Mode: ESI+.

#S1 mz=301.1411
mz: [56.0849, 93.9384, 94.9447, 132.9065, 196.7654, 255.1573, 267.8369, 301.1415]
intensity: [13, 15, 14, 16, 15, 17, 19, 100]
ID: Tentative composition C16H22NaO4+. This ion alone may not settle the call. Elutes at 29.7 min.

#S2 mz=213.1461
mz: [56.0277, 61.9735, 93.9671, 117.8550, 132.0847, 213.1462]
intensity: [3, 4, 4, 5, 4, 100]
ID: Composition C10H22NaO3+; not identified further. This ion alone may not settle the call. Elutes at 29.9 min.

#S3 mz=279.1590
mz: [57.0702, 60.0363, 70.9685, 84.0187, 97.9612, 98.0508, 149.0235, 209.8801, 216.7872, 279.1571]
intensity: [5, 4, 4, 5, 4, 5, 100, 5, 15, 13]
ann: ["C4H9+", null, null, null, null, null, "C8H5O3+", null, null, "C16H23O4+ precursor"]
ID: [M+H]+ of C16H22O4; a weak lead is Diisobutyl phthalate, CC(C)COC(=O)c1ccccc1C(=O)OCC(C)C or something close to it. Likely class: Benzene and substituted derivatives. Estimated probability 0.52. Elutes at 32.4 min.
Possible structures for C16H22O4 [M+H]+ (probability): Dibutyl phthalate, CCCCOC(=O)c1ccccc1C(=O)OCCCC, p=0.30 | Diisobutyl phthalate, CC(C)COC(=O)c1ccccc1C(=O)OCC(C)C, p=0.16 | Octyl hydrogen phthalate, CCCCCCCCOC(=O)c1ccccc1C(=O)O, p=0.03 | something else, p=0.51

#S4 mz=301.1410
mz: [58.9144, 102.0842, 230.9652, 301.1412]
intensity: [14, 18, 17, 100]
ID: Composition C16H22NaO4+; not identified further. This ion alone may not settle the call. Elutes at 34.0 min.

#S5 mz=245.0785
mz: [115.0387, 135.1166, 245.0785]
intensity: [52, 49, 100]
ann: ["C5H7O3+", null, "C12H14NaO4+ precursor"]
ID: [M+Na]+ of C12H14O4; a weak lead is Diethyl phthalate, CCOC(=O)c1ccccc1C(=O)OCC or something close to it. This ion alone may not settle the call. Estimated probability 0.58. Elutes at 34.3 min.

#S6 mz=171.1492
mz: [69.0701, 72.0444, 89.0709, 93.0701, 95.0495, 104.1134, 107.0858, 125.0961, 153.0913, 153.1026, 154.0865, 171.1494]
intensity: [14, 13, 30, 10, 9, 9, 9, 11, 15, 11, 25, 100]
ann: ["C5H9+", "C3H6NO+ (C6H13N lost)", "C3H9N2O+ (C6H10 lost)", "C7H9+ (C2H10N2O lost)", null, null, "C8H11+ (CH8N2O lost)", "C8H13O+ (CH6N2 lost)", null, null, null, "C9H19N2O+ precursor"]
ID: Tentative composition C9H19N2O+. Estimated probability 0.65. Elutes at 34.3 min.

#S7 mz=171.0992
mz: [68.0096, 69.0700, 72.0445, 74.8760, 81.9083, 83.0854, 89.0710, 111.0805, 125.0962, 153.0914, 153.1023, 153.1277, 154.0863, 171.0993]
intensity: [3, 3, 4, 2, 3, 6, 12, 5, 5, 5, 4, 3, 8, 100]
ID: No confident match or formula. Elutes at 34.3 min.

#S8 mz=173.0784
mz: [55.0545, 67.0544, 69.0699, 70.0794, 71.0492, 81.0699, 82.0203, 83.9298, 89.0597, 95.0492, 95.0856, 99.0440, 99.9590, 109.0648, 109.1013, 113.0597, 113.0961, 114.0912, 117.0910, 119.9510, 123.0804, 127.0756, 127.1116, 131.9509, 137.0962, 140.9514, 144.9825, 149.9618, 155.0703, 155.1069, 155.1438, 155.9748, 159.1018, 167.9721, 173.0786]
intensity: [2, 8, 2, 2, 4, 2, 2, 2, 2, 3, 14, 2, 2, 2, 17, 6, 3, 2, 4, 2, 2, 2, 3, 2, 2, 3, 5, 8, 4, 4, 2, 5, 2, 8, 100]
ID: Tentative composition C6H14NaO4+. This ion alone may not settle the call. Elutes at 34.6 min.

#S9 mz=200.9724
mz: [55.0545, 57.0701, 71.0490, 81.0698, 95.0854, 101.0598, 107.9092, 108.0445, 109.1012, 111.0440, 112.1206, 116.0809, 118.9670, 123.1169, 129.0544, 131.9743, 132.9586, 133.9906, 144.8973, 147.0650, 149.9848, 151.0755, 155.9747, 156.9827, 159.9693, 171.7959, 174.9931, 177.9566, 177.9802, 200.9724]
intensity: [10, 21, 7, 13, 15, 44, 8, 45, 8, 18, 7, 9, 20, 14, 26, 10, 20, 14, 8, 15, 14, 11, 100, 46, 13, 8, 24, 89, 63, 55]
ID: Neutral losses: CO2 to 156.9827. Elutes at 34.7 min.

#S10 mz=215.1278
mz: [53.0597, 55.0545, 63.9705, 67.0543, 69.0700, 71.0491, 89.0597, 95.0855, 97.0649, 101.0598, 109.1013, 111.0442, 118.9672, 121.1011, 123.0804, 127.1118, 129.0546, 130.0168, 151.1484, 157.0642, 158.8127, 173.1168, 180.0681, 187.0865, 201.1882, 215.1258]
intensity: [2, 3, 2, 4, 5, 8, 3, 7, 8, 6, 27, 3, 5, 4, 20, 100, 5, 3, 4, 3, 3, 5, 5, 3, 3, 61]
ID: Formula candidates: C11H19O4+, score 0.66. The first would be C11H18O4 as [M+H]+. If C11H19O4+: assigned ions: 173.1168 C9H17O3+, 129.0546 C6H9O3+, 127.1118 C8H15O+, 123.0804 C8H11O+, 109.1013 C8H13+, 101.0598 C5H9O2+, 97.0649 C6H9O+, 95.0855 C7H11+, 71.0491 C4H7O+, 69.0700 C5H9+, 67.0543 C5H7+. Elutes at 34.9 min.

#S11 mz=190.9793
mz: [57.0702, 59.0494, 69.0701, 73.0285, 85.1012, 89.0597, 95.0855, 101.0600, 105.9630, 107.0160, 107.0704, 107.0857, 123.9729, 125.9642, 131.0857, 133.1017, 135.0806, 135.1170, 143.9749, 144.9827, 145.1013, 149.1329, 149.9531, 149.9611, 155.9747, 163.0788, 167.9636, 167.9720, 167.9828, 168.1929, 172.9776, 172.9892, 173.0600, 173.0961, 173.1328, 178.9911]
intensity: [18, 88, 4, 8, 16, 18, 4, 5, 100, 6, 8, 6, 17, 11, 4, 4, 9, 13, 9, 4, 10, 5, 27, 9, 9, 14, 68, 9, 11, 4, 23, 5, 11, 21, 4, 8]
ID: Unknown. Elutes at 34.9 min.

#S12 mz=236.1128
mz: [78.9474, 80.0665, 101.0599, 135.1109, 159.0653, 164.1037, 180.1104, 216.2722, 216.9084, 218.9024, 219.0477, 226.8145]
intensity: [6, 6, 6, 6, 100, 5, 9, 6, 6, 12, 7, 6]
ann: [null, null, "C5H9O2+", null, "C7H11O4+ (C2H7NO2 lost)", null, null, null, null, null, null, null]
ID: Tentatively triacetin, CC(=O)OCC(COC(C)=O)OC(C)=O (C9H14O6, [M+NH4]+). Estimated probability 0.52. Elutes at 34.9 min.
Possible structures for C9H14O6 [M+NH4]+ (probability): triacetin, CC(=O)OCC(COC(C)=O)OC(C)=O, p=0.52 | 1,1-diacetyloxypropan-2-yl acetate, CC(=O)OC(C)C(OC(C)=O)OC(C)=O, p=0.08 | something else, p=0.40

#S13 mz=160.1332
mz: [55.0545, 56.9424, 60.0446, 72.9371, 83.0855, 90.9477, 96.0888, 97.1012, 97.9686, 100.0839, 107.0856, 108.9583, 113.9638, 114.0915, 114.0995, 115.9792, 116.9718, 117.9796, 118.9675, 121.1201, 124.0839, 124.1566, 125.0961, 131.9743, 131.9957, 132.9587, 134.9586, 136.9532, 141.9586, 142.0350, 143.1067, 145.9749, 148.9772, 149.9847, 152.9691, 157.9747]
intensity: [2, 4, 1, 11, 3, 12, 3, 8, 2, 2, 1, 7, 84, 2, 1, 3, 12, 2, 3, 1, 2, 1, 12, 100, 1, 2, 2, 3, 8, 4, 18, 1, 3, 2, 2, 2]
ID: Tentative composition C8H18NO2+. Much of the strong signal is not assigned to this ion. Elutes at 35.1 min.

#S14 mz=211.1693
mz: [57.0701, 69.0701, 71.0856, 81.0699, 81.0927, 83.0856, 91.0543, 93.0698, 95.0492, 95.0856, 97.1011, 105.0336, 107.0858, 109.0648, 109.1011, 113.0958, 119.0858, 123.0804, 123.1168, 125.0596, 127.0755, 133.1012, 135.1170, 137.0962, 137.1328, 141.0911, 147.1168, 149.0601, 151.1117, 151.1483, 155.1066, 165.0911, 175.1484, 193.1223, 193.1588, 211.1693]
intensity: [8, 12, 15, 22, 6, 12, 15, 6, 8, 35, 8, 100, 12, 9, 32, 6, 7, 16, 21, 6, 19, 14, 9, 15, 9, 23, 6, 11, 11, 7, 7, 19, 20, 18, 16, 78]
ann: ["C4H9+", "C5H9+", "C5H11+", "C6H9+", null, "C6H11+", "C7H7+", "C7H9+", "C6H7O+", "C7H11+", "C7H13+", null, "C8H11+", "C7H9O+", "C8H13+", "C7H13O+ (C6H10O lost)", null, "C8H11O+ (C5H12O lost)", "C9H15+ (C4H8O2 lost)", "C7H9O2+ (C6H14 lost)", "C7H11O2+ (C6H12 lost)", "C10H13+ (C3H10O2 lost)", "C10H15+ (C3H8O2 lost)", "C9H13O+ (C4H10O lost)", "C10H17+ (C3H6O2 lost)", "C8H13O2+ (C5H10 lost)", "C11H15+ (C2H8O2 lost)", null, "C10H15O+ (C3H8O lost)", "C11H19+ (C2H4O2 lost)", "C9H15O2+ (C4H8 lost)", null, "C13H19+ (2 H2O lost)", null, "C13H21O+ (H2O lost)", "C13H23O2+ precursor"]
ID: Composition C13H23O2+; not identified further. Estimated probability 1.00. Elutes at 35.2 min.

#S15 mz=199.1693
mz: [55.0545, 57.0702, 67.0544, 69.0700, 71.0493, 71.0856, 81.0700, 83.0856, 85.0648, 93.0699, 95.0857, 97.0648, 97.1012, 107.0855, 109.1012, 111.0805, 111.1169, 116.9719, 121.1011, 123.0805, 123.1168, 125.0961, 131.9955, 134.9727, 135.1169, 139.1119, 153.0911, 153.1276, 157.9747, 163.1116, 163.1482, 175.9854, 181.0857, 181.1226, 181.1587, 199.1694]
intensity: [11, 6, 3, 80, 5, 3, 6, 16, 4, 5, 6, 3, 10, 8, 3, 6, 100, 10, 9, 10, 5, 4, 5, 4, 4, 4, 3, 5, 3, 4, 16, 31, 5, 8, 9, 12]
ann: ["C4H7+", "C4H9+", null, "C5H9+", "C4H7O+", null, "C6H9+", "C6H11+", null, "C7H9+", "C7H11+", null, "C7H13+", "C8H11+ (C4H12O2 lost)", null, "C7H11O+ (C5H12O lost)", "C8H15+ (C4H8O2 lost)", null, "C9H13+ (C3H10O2 lost)", null, "C9H15+ (C3H8O2 lost)", "C8H13O+ (C4H10O lost)", null, null, "C10H15+ (C2H8O2 lost)", "C9H15O+ (C3H8O lost)", null, "C10H17O+ (C2H6O lost)", null, null, "C12H19+ (2 H2O lost)", null, null, null, "C12H21O+ (H2O lost)", "C12H23O2+ precursor"]
ID: C12H23O2+; most likely C12H22O2 as [M+H]+. No structure assigned. Estimated probability 0.83. Elutes at 35.3 min.

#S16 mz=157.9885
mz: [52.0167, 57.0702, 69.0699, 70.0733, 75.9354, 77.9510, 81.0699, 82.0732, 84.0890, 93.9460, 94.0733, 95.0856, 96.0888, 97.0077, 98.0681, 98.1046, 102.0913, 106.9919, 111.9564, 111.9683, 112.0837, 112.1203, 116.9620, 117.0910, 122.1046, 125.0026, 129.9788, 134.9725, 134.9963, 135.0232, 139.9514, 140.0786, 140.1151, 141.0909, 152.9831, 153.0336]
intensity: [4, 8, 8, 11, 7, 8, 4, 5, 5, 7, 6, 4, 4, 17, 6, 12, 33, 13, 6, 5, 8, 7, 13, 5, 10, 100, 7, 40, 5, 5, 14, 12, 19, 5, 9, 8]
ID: Unknown. Elutes at 35.4 min.

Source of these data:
Source given for the study: environmental samples
Preparation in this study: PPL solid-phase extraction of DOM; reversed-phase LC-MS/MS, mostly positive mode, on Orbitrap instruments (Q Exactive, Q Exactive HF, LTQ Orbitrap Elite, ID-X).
Material: algae extract 5% in marine DOM
Extract: PPL solid-phase extraction
Method: laboratory 24
Project: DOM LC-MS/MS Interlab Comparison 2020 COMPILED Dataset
